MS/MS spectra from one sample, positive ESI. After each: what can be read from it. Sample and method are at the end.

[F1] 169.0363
strong (> 10 %): [169.035 [C5H5N4O3+ precursor], 152.010, 141.041 [C4H5N4O2+ loss of CO], 134.059, 126.055, 126.030 [C4H4N3O2+ loss of HNCO], 124.014 [C4H2N3O2+ loss of CH3NO], 122.061, 111.033, 108.044, 98.035 [C3H4N3O+ loss of C2HNO2], 96.045, 96.020 [C3H2N3O+ loss of C2H3NO2], 70.041]
weak (≤ 10 %): [153.012, 151.024, 150.055, 142.044, 131.019, 127.054, 127.024, 124.044, 105.042, 101.009, 99.037, 94.066, 83.035, 69.007 [C2HN2O+]]
What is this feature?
[M+H]+ of C5H4N4O3, probably Uric acid, O=c1[nH]c(=O)c2[nH]c(O)nc2[nH]1. Class: Imidazopyrimidines. It comes off at 21 s.
Candidates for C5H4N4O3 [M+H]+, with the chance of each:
- Uric acid, O=c1[nH]c(=O)c2[nH]c(O)nc2[nH]1: 81%
- 2,4-dihydro-1H-pyrazolo[4,3-d]pyrimidine-3,5,7-trione, O=c1[nH]c(=O)c2[nH][nH]c(=O)c2[nH]1: 4%
- not listed: 15%

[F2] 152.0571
strong (> 10 %): [152.058 [C5H6N5O+ precursor], 136.035, 135.031 [C5H3N4O+ loss of NH3], 110.034 [C4H4N3O+ loss of CH2N2], 108.044, 105.003]
weak (≤ 10 %): [136.076, 134.050, 128.047, 128.020, 123.013, 110.060, 109.050 [C4H5N4+ loss of HNCO], 107.035 [C4H3N4+ loss of CH3NO], 106.038, 93.057, 93.007 [C4HN2O+ loss of CH5N3], 86.992]
Best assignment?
Ion formula C5H6N5O+; adduct and structure open. A better scan would help confirm this. It comes off at 23 s.

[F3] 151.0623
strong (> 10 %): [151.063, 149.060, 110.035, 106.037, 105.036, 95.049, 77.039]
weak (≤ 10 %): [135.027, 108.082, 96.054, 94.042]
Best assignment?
Ion C6H7N4O+, likely [M+H]+ of C6H6N4O; structure open. Some main peaks are unassigned, so the spectrum may be mixed. It comes off at 29 s.

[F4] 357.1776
strong (> 10 %): [183.113 [C9H15N2O2+], 163.077 [C10H11O2+], 147.077 [C5H11N2O3+], 138.092 [C8H12NO+], 130.050 [C5H8NO3+], 105.034 [C7H5O+], 84.045 [C4H6NO+], 72.081 [C4H10N+]]
weak (≤ 10 %): [355.281, 211.108 [C10H15N2O3+], 184.113 [C13H14N+], 181.073, 157.084, 155.120 [C8H15N2O+], 149.060 [C9H9O2+], 131.053, 102.056 [C4H8NO2+], 101.073 [C4H9N2O+]]
What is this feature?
Ion C15H25N4O6+, likely [M+H]+ of C15H24N4O6; structure open. It comes off at 39 s.
Candidates, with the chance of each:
- CC(C)C(NC(=O)C1CCC(=O)N1)C(=O)NC(CCC(N)=O)C(=O)O as [M+H]+ (in silico): 15%
- Glu-Val-Gln, CC(C)C(NC(=O)C(N)CCC(=O)O)C(=O)NC(CCC(N)=O)C(=O)O as [M+H-H2O]+: 8%
- not listed: 77%

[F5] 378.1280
strong (> 10 %): [378.130 [C15H21N3NaO7+ precursor], 281.074 [C10H14N2NaO6+ loss of C5H7NO], 263.064 [C10H12N2NaO5+], 235.071, 216.125 [C10H18NO4+], 149.061 [C9H9O2+], 138.051, 116.069, 105.033]
weak (≤ 10 %): [315.058, 297.036, 287.052 [C13H12NaO6+ loss of C2H9N3O], 282.074, 223.040, 215.021, 198.109 [C5H16N3O5+], 167.081, 106.037 [C3H5N3Na+]]
What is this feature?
Ion C15H21N3NaO7+, likely [M+Na]+ of C15H21N3O7; structure open. It comes off at 50 s.
Candidates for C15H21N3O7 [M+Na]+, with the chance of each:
- O=C(O)CCC(NC(=O)C1CCC(=O)N1)C(=O)N1CCCC1C(=O)O (in silico): 20%
- not listed: 80%

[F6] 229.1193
strong (> 10 %): [183.112 [C9H15N2O2+ loss of CH2O2], 167.070 [C9H11O3+ loss of CH6N2O], 155.034 [C7H7O4+ loss of C3H10N2], 153.055 [C8H9O3+ loss of C2H8N2O], 149.060 [C9H9O2+ loss of CH8N2O2], 138.092 [C8H12NO+ loss of C2H5NO3], 118.088 [C5H12NO2+], 116.072 [C5H10NO2+], 105.034 [C7H5O+], 86.098 [C5H12N+], 84.045 [C4H6NO+], 72.081 [C4H10N+], 70.066 [C4H8N+]]
weak (≤ 10 %): [217.076, 170.056, 169.048, 150.062, 142.060, 141.053, 128.037 [C5H6NO3+], 125.060 [C7H9O2+], 123.045 [C7H7O2+], 117.074, 105.072 [C8H9+]]
Best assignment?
Ion C10H17N2O4+, likely [M+H]+ of C10H16N2O4; structure open. Class: Carboxylic acids and derivatives. It comes off at 58 s.
Candidates, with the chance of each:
- Pyroglutamylvaline, CC(C)C(NC(=O)C1CCC(=O)N1)C(=O)O as [M+H]+: 8%
- H-glu-val-oh, CC(C)C(NC(=O)C(N)CCC(=O)O)C(=O)O as [M+H-H2O]+: 5%
- not listed: 87%

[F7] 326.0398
strong (> 10 %): [326.040 [C11H12N5O3S2+ precursor], 308.029 [C11H10N5O2S2+ loss of H2O], 295.021, 281.000, 279.999 [C9H6N5O2S2+ loss of C2H6O], 265.009, 264.002 [C9H6N5OS2+ loss of C2H6O2], 262.038, 261.033, 260.027, 252.001 [C8H6N5OS2+ loss of C3H6O2], 247.046, 246.046 [C10H8N5OS+ loss of CH4O2S], 234.040, 233.037, 232.031 [C9H6N5OS+ loss of C2H6O2S]]
weak (≤ 10 %): [309.030, 296.024, 293.001, 281.993, 280.039, 279.029, 276.003 [C10H6N5OS2+ loss of CH6O2], 266.005, 263.028, 229.026, 215.025 [C6H7N4O3S+], 190.006]
Annotation?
[M+H]+ of C11H11N5O3S2, probably Urothion, CSc1c(C(O)CO)sc2nc3nc(N)[nH]c(=O)c3nc12. It comes off at 87 s.
Candidates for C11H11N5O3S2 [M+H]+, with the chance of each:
- Urothion, CSc1c(C(O)CO)sc2nc3nc(N)[nH]c(=O)c3nc12: 78%
- not listed: 22%

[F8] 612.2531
strong (> 10 %): [494.259, 478.263, 477.254, 476.249, 465.249 [C25H37O8+], 464.251, 461.256, 460.255, 459.244, 458.239, 448.247, 446.241, 352.237, 351.235, 339.232 [C23H31O2+], 337.109, 336.241, 335.240, 334.226, 333.225, 332.211, 321.224, 317.230, 315.213, 253.161, 209.135 [C16H17+], 208.067 [C7H14NO4S+], 126.022 [C2H8NO3S+]]
Which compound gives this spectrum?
Ion C26H46NO11S2+, likely [M+H]+ of C26H45NO11S2; structure open. A better scan would help confirm this. It comes off at 142 s.
Candidates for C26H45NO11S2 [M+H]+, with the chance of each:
- CC(CCC(=O)NCCS(=O)(=O)O)C1CCC2C3C(O)CC4CC(OS(=O)(=O)O)CCC4(CO)C3CC(O)C12C (in silico): 6%
- CC(CCC(=O)NCCS(=O)(=O)O)C1CCC2C3C(O)CC4CC(OS(=O)(=O)O)CCC4(C)C3CC(O)C12CO (in silico): 4%
- not listed: 90%

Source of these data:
Species: Homo sapiens
Mass spectrometer: maXis
Preparation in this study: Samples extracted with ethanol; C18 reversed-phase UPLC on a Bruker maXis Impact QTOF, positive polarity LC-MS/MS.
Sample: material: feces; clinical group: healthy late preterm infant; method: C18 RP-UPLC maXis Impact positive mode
